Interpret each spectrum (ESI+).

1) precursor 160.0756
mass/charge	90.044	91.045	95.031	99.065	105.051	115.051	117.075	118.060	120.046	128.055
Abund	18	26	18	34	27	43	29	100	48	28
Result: Tentative composition C10H10NO+. A better scan would help confirm this. Some main peaks are unassigned, so the spectrum may be mixed. Observed at 424 s.

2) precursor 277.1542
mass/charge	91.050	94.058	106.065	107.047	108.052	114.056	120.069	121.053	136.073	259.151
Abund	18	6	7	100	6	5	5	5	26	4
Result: Tentative composition C15H21N2O3+. Observed at 428 s.

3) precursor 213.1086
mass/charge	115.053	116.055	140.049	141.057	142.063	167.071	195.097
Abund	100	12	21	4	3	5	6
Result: Formula candidates: C11H17O4+ (score 0.54, explains 41%). If right, neutral C11H16O4, [M+H]+. Assuming C11H17O4+: fragments: 167.071 C9H11O3+, 115.053 C9H7+. Observed at 430 s.

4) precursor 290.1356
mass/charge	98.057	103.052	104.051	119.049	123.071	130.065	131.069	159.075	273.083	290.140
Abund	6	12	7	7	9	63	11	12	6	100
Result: Tentative composition C16H20NO4+. Observed at 437 s.
Annotated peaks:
290.140 C16H20NO4+ (precursor)
130.065 C9H8N+
119.049 C8H7O+
104.051 C7H6N+
103.052 C8H7+

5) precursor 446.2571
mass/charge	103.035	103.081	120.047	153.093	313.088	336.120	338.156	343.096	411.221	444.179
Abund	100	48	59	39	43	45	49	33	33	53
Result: Losses from the precursor: H2O + NH3 to 411.221. Observed at 441 s.

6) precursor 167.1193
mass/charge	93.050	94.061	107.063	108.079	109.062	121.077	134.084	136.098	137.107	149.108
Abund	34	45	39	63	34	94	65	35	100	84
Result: Losses from the precursor: H2O to 149.108, C2H6O to 121.077. By mass alone: 137.107 C8H13N2+. Observed at 445 s.

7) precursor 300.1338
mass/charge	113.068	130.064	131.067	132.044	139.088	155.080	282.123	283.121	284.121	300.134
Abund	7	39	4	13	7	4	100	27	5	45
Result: C16H18N3O3+; most likely C16H17N3O3 as [M+H]+. No structure assigned. Observed at 446 s.
Annotated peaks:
300.134 C16H18N3O3+ (precursor)
282.123 C16H16N3O2+
155.080 C7H11N2O2+
132.044 C8H6NO+
130.064 C9H8N+
Candidates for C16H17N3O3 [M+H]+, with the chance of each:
O=C1C2CC3(O)c4ccccc4NC3N2C(=O)C2CCCN12: 0.22
O=C1NC(CC23OC2Nc2ccccc23)C(=O)N2CCCC12 (in silico): 0.06
CC12CCC(=O)N1C(Cc1c[nH]c3ccccc13)C(=O)N2O: 0.04
other: 0.68

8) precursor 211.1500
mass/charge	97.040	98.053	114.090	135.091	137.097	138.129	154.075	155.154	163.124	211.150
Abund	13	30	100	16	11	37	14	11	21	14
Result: No annotation. Observed at 449 s.

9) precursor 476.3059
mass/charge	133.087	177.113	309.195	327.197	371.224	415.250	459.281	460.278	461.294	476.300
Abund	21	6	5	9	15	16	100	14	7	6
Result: Losses from the precursor: NH3 to 459.281. Formula candidates: C26H42N3O5+ (score 0.31, explains 94%). Observed at 454 s.

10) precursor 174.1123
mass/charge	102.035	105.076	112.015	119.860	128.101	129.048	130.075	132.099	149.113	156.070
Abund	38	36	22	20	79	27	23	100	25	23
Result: Tentative composition C8H16NO3+. Some main peaks are unassigned, so the spectrum may be mixed. Observed at 455 s.

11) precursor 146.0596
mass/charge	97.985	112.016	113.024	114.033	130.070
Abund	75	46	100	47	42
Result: Tentative composition C9H8NO+. Some main peaks are unassigned, so the spectrum may be mixed. Observed at 459 s.

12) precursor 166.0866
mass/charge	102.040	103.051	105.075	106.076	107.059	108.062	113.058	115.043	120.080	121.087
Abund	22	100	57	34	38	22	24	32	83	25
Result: C9H12NO2+; most likely C9H11NO2 as [M+H]+. No structure assigned. Some main peaks are unassigned, so the spectrum may be mixed. Observed at 460 s.

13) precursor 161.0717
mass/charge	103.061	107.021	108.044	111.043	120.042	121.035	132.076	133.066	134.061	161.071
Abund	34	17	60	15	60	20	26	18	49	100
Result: Losses from the precursor: HCN to 134.061. Formula candidates: C9H9N2O+ (score 0.17, explains 33%). Observed at 463 s.

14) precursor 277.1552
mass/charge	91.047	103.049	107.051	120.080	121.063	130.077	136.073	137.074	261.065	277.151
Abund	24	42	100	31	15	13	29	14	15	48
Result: The ion is C15H21N2O3+. A better scan would help confirm this. Observed at 463 s.

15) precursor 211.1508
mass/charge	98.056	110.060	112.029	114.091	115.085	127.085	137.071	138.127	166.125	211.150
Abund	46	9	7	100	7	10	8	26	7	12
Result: By mass alone: 115.085 C5H11N2O+. Observed at 469 s.

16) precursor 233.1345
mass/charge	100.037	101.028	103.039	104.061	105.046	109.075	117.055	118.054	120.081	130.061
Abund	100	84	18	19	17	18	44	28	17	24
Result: By mass alone: 120.081 C8H10N+. Commonly read as 120.081 (phenylalanine immonium), though other structures fit. Observed at 471 s.

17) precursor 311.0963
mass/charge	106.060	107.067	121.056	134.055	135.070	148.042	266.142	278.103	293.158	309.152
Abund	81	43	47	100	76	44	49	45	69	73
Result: Unknown. Observed at 474 s.

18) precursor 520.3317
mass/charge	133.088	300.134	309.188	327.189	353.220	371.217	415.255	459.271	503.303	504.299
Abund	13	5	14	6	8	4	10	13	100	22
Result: Losses from the precursor: NH3 to 503.303. Formula candidates: C28H46N3O6+ (score 0.27, explains 81%). Observed at 475 s.

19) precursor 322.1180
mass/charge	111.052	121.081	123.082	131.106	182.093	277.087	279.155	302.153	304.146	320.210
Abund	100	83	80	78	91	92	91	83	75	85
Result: Tentative composition C16H17N3NaO3+. Another ion of the same compound would help confirm this. Observed at 476 s.

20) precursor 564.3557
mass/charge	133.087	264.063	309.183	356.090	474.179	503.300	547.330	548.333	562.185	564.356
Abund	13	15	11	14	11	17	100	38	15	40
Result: Likely dodecaethylene glycol, OCCOCCOCCOCCOCCOCCOCCOCCOCCOCCOCCOCCO (C24H50O13, [M+NH4]+). A better scan would help confirm this. Observed at 493 s.
Annotated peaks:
564.356 C24H54NO13+ (precursor)
547.330 C24H51O13+
503.300 C22H47O12+ from *OCCOCCOCCOCCOCCOCCOCCOCCOCCOCCOCCO
309.183 C21H25O2+
Candidates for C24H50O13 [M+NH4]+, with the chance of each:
dodecaethylene glycol, OCCOCCOCCOCCOCCOCCOCCOCCOCCOCCOCCOCCO: 0.71
other: 0.29

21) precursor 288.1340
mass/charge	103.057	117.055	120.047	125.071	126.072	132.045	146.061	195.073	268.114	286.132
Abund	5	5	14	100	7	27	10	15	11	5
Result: Tentative composition C15H18N3O3+. A better scan would help confirm this. Observed at 504 s.
Annotated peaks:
132.045 C8H6NO+
125.071 C6H9N2O+
117.055 C5H9O3+

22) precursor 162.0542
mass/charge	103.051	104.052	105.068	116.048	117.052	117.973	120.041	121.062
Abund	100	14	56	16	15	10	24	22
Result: Tentative composition C9H8NO2+. Some main peaks are unassigned, so the spectrum may be mixed. Observed at 506 s.

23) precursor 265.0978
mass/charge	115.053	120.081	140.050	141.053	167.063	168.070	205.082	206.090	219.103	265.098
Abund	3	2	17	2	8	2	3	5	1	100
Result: Tentative composition C16H13N2O2+. A better scan would help confirm this. Observed at 511 s.
Annotated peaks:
265.098 C16H13N2O2+ (precursor)
140.050 C10H6N+
115.053 C9H7+
Candidates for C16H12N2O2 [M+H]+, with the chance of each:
Perlolyrine, OCc1ccc(-c2nccc3c2[nH]c2ccccc23)o1: 0.14
OCc1ccc(-c2nccc3[nH]c4ccccc4c23)o1: 0.04
other: 0.82

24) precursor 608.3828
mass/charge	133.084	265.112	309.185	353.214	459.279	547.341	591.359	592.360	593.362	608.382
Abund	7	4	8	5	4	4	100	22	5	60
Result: Likely HO-PEG13-OH, OCCOCCOCCOCCOCCOCCOCCOCCOCCOCCOCCOCCOCCO (C26H54O14, [M+NH4]+). Observed at 513 s.
Annotated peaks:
608.382 C26H58NO14+ (precursor)
591.359 C26H55O14+
459.279 C20H43O11+ from *OCCOCCOCCOCCOCCOCCOCCOCCOCCOCCO
309.185 C21H25O2+
133.084 C6H13O3+ from *CCOCCOCCO
Candidates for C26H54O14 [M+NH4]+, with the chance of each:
HO-PEG13-OH, OCCOCCOCCOCCOCCOCCOCCOCCOCCOCCOCCOCCOCCO: 0.73
other: 0.27

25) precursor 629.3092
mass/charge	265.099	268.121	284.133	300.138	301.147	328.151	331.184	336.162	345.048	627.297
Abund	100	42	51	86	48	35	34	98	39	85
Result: Tentative composition C26H54KO14+. Another ion of the same compound would help confirm this. Observed at 516 s.

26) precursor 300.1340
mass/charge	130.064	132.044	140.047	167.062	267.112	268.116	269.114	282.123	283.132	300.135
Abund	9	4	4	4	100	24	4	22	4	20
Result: C16H18N3O3+; most likely C16H17N3O3 as [M+H]+. No structure assigned. Observed at 518 s.

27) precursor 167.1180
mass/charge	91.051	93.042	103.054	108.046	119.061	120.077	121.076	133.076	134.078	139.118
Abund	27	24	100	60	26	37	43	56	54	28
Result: C9H15N2O+; most likely C9H14N2O as [M+H]+. No structure assigned. Observed at 522 s.

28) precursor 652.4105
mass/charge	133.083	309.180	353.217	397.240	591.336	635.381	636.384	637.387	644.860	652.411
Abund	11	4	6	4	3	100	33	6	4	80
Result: Tentative composition C28H62NO15+. The call may need more than this one scan. Observed at 529 s.
Annotated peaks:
652.411 C28H62NO15+ (precursor)
635.381 C28H59O15+
353.217 C16H33O8+
Candidates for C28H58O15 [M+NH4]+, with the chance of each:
HO-PEG14-OH, OCCOCCOCCOCCOCCOCCOCCOCCOCCOCCOCCOCCOCCOCCO: 0.35
other: 0.65

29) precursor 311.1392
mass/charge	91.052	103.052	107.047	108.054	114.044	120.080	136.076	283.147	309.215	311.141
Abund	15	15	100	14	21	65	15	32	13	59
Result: C18H19N2O3+; most likely C18H18N2O3 as [M+H]+. No structure assigned. Likely class: Carboxylic acids and derivatives. Observed at 530 s.
Annotated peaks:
311.141 C18H19N2O3+ (precursor)
136.076 C8H10NO+
120.080 C8H10N+
107.047 C7H7O+
103.052 C8H7+
Candidates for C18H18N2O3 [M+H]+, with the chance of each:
cyclo(L-Tyr-Phe), O=C1NC(Cc2ccc(O)cc2)C(=O)NC1Cc1ccccc1: 0.20
other: 0.80

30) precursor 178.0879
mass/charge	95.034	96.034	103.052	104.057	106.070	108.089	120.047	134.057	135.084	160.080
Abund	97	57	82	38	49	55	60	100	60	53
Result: Not annotated. Observed at 533 s.

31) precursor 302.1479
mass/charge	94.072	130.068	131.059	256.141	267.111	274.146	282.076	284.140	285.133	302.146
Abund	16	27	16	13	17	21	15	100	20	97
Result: Tentative composition C16H20N3O3+. A better scan would help confirm this. Observed at 538 s.
Annotated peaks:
302.146 C16H20N3O3+ (precursor)
284.140 C16H18N3O2+
267.111 C16H15N2O2+
256.141 C15H18N3O+
131.059 C8H7N2+

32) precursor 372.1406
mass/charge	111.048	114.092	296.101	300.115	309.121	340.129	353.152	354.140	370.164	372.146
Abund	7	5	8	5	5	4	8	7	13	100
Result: No confident match or formula. Observed at 543 s.

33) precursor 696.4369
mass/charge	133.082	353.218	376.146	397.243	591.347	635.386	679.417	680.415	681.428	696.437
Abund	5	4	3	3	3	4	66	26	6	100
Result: Tentative composition C30H66NO16+. Observed at 544 s.

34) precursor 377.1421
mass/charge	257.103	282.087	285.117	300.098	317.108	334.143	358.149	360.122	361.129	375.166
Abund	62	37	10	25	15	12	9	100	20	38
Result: The ion is C17H21N4O6+. Likely class: Pteridines and derivatives. A better scan would help confirm this. Observed at 545 s.
Annotated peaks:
317.108 C16H17N2O5+
300.098 C15H14N3O4+
285.117 C11H17N4O5+
282.087 C15H12N3O3+

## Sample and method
Sample origin: Bacillus axarquiensis
Acquired on: micrOTOF-Q II
This injection: material: bacterial culture extract; medium: A1 liquid medium; method: C18 reverse phase, ESI positive, micrOTOF-Q II; extract: ethyl acetate; insecticidal activity class: C
Project: Dataset Creation from GNPS Molcular Networking
